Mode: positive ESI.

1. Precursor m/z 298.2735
high (> 40 %): 257.2471 [C16H33O2+]. mid (10–40 %): 172.1682 [C10H22NO+] 228.2324 [C14H30NO+] 239.2284 240.2496 258.2437 [C15H32NO2+] 275.2569. low (≤ 10 %): 89.0551 95.0837 97.1006 [C7H13+] 102.0939 103.0813 109.1055 123.0769 141.1613 162.1320 192.1849 196.2173 202.1394 215.2086 229.2273 235.2431 [C17H31+] 240.2292 257.1472 259.2493 279.1667 279.2212 293.2286.
-> Best ion formula, uncertain: C18H36NO2+. RT = 459 s

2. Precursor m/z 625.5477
high (> 40 %): 625.5513 [C37H73N2O5+ (precursor)]. mid (10–40 %): 115.0857 [C5H11N2O+] 357.3085 [C20H41N2O3+] 365.3159 [C22H41N2O2+] 366.3083 383.3231 [C22H43N2O3+]. low (≤ 10 %): 101.0748 113.1145 133.0997 [C10H13+] 143.1137 150.0798 229.2001 248.0923 279.2347 [C18H31O2+] 319.3151 327.1973 347.2879 [C18H39N2O4+] 366.2606 367.3161 384.3246 385.2606 391.2286 399.3153 401.2871 439.3610 461.3371 622.3801 623.0148.
-> [M+H]+ of C37H72N2O5; a weak lead is NAOrn 15:0/17:0, CCCCCCCCCCCCCCC(=O)OC(CCCCCCCC)CCCCCCCC(=O)NC(CCCN)C(=O)O or something close to it. Likely class: Carboxylic acids and derivatives. RT = 461 s.
Chance of each structure for C37H72N2O5 [M+H]+: Ornithine-containing lipid, CC(C)CCCCCCCCCCCC(=O)OC(CCCCCCCCCCCC(C)C)CC(=O)NC(CCCN)C(=O)O, p=0.19; NAOrn 15:0/17:0, CCCCCCCCCCCCCCC(=O)OC(CCCCCCCC)CCCCCCCC(=O)NC(CCCN)C(=O)O, p=0.04; not listed, p=0.77

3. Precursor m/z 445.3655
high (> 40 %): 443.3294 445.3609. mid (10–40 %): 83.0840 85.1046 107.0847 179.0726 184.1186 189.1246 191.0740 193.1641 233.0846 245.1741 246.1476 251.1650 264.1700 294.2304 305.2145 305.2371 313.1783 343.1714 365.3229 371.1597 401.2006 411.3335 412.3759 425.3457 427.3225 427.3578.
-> Neutral losses: H2O to 427.3578. Small ions: 83.0840 C6H11+. No confident formula. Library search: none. RT = 462 s

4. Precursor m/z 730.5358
high (> 40 %): 575.4958 576.4989 [C36H66NO4+] 728.5054 730.5375 [C40H77NO8P+ (precursor)]. mid (10–40 %): 97.0979 113.0963 [C7H13O+] 179.0700 [C10H11O3+] 184.0742 237.2224 [C16H29O+] 261.1125 277.2160 [C18H29O2+] 337.0997 357.1927 366.1343 367.1873 385.3240 393.1812 402.2457 416.3202 420.1556 548.4600 575.4257 577.4382 589.4774 589.5239 [C38H69O4+] 713.4952 713.5402 727.4709.
-> Best ion formula, uncertain: C40H77NO8P+. Likely class: Glycerophospholipids. RT = 462 s

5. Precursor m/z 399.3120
high (> 40 %): 125.0608 [C7H9O2+] 143.0715 [C7H11O3+] 239.2375 [C16H31O+] 399.3111 [C23H43O5+ (precursor)]. mid (10–40 %): 95.0824 97.0574 115.0747 [C6H11O2+] 240.2230 381.3043 [C23H41O4+] 397.2973. low (≤ 10 %): 113.0674 127.0765 [C7H11O2+] 141.1210 148.1205 159.1016 [C8H15O3+] 161.0872 161.1352 173.0558 173.0934 217.0309 229.1726 238.2358 239.1971 241.1668 285.2468 383.3229 397.2369 397.3381.
-> Ion C23H43O5+, likely [M+H]+ of C23H42O5; structure open. RT = 463 s

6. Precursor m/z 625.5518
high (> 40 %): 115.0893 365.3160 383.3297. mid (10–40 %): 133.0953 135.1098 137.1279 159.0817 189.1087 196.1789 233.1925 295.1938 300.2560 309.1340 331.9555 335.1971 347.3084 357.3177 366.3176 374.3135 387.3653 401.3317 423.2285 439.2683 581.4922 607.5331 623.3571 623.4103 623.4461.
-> [M+H]+ of C37H72N2O5; a weak lead is NAOrn 15:0/17:0, CCCCCCCCCCCCCCC(=O)OC(CCCCCCCC)CCCCCCCC(=O)NC(CCCN)C(=O)O or something close to it. RT = 463 s

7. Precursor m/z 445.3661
high (> 40 %): 427.3527 [C29H47O2+] 428.3627 443.3397. mid (10–40 %): 97.0637 [C6H9O+] 129.1314 161.0774 173.0888 173.1463 175.1103 [C12H15O+] 191.1037 206.1775 233.2330 237.1646 [C18H21+] 257.1919 [C18H25O+] 261.1478 [C16H21O3+] 287.1860 383.3184 391.3394 [C29H43+] 425.3504 429.3694. low (≤ 10 %): 97.1039 143.1022 149.0156 227.1307 247.1017 247.2475 304.2343 327.2285.
-> Best ion formula, uncertain: C29H49O3+. RT = 465 s

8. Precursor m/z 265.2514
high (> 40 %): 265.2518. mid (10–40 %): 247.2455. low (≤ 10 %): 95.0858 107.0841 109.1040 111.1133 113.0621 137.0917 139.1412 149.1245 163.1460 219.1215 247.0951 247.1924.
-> The ion is C18H33O+. A better scan would help confirm this. RT = 466 s

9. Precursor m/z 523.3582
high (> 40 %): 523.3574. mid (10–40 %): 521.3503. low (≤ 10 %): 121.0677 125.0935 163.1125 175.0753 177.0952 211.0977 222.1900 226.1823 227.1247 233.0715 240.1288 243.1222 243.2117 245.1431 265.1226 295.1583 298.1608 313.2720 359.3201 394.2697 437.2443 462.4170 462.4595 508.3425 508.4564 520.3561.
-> The ion is C28H52NaO7+. This ion alone may not settle the call. RT = 468 s

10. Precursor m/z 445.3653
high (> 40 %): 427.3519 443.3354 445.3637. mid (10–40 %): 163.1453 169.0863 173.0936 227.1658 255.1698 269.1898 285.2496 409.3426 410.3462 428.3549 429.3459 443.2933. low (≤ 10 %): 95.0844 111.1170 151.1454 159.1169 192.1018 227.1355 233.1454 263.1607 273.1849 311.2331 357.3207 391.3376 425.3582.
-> Best ion formula, uncertain: C29H49O3+. A better scan would help confirm this. RT = 469 s

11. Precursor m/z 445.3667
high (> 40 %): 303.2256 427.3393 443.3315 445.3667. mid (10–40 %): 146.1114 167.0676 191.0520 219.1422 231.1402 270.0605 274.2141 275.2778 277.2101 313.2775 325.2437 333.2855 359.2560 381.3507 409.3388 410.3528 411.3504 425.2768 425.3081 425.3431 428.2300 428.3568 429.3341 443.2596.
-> Best ion formula, uncertain: C29H49O3+. A better scan would help confirm this. Much of the strong signal is not assigned to this ion. RT = 470 s

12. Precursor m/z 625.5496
high (> 40 %): 625.5546 [C37H73N2O5+ (precursor)]. mid (10–40 %): 115.0880 [C5H11N2O+] 365.3178 [C22H41N2O2+] 383.3279 [C22H43N2O3+] 623.4502 623.5057. low (≤ 10 %): 115.0568 140.0808 145.0940 177.1105 217.1246 [C14H17O2+] 219.1762 [C15H23O+] 268.2029 277.2138 291.2438 [C18H31N2O+] 310.2499 365.1379 366.2884 366.3229 383.2399 384.3065 401.3420 [C22H45N2O4+] 402.3188 [C22H44NO5+] 419.3413 437.3047 622.3913 623.0180 623.3637.
-> Best ion formula, uncertain: C37H73N2O5+. RT = 470 s.
Chance of each structure for C37H72N2O5 [M+H]+: Ornithine-containing lipid, CC(C)CCCCCCCCCCCC(=O)OC(CCCCCCCCCCCC(C)C)CC(=O)NC(CCCN)C(=O)O, p=0.14; not listed, p=0.86

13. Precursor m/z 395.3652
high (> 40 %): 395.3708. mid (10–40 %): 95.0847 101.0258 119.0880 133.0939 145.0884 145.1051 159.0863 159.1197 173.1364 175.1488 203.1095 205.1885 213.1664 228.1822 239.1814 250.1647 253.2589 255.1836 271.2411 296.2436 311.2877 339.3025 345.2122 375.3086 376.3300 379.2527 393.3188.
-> Best ion formula, uncertain: C29H47+. A better scan would help confirm this. Much of the strong signal is not assigned to this ion. RT = 476 s

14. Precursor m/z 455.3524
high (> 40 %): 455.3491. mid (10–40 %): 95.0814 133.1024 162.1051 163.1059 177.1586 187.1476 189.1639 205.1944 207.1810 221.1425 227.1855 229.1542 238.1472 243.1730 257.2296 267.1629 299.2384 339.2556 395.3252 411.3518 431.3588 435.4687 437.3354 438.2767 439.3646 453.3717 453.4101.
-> Best ion formula, uncertain: C30H47O3+. A better scan would help confirm this. Much of the strong signal is not assigned to this ion. RT = 476 s

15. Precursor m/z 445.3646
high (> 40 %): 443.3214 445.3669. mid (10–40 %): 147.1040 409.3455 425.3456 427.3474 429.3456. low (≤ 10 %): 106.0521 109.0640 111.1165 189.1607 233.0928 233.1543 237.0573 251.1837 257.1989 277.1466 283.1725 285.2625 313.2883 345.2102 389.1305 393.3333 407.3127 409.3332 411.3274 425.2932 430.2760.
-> Best ion formula, uncertain: C29H49O3+. A better scan would help confirm this. RT = 478 s

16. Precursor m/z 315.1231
high (> 40 %): 149.0583 [C9H9O2+ from *CCOC(=O)c1ccccc1]. mid (10–40 %): 95.0607 95.0888. low (≤ 10 %): 93.0271 106.0444 150.0730 195.0608 231.9905 232.1890 295.1516 313.1336 313.3265.
-> [M+H]+ of C18H18O5, probably Diethylene glycol dibenzoate, O=C(OCCOCCOC(=O)c1ccccc1)c1ccccc1. A better scan would help confirm this. RT = 478 s.
Chance of each structure for C18H18O5 [M+H]+: Diethylene glycol dibenzoate, O=C(OCCOCCOC(=O)c1ccccc1)c1ccccc1, p=0.83; not listed, p=0.17

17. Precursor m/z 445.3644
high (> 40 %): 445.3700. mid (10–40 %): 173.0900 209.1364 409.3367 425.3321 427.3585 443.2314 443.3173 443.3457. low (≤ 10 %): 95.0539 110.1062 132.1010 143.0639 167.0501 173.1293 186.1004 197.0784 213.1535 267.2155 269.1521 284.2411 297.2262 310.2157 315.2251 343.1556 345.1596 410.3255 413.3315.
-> Best ion formula, uncertain: C29H49O3+. A better scan would help confirm this. RT = 480 s

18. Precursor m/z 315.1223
high (> 40 %): 149.0606 [C9H9O2+ from *CCOC(=O)c1ccccc1]. mid (10–40 %): 105.0351 [C7H5O+ benzoyl] 150.0703 224.1200 313.2681 313.3283. low (≤ 10 %): 149.9193 163.1559 219.2056 240.1449 277.2098 295.2066.
-> [M+H]+ of C18H18O5, probably Diethylene glycol dibenzoate, O=C(OCCOCCOC(=O)c1ccccc1)c1ccccc1. RT = 485 s.
Chance of each structure for C18H18O5 [M+H]+: Diethylene glycol dibenzoate, O=C(OCCOCCOC(=O)c1ccccc1)c1ccccc1, p=0.77; not listed, p=0.23

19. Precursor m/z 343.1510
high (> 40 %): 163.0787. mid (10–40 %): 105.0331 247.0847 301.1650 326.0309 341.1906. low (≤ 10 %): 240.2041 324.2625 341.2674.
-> The ion is C20H23O5+. A better scan would help confirm this. RT = 489 s

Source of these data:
Organism: Homo sapiens
MS platform: maXis
Preparation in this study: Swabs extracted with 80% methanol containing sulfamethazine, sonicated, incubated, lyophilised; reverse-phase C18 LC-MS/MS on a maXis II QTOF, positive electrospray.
Run details: extract: 80% methanol; clinical group: deceased; material: skin swab; treatment: decomposition of donor body outdoors; method: reverse phase C18, positive ESI, maXis II
Study: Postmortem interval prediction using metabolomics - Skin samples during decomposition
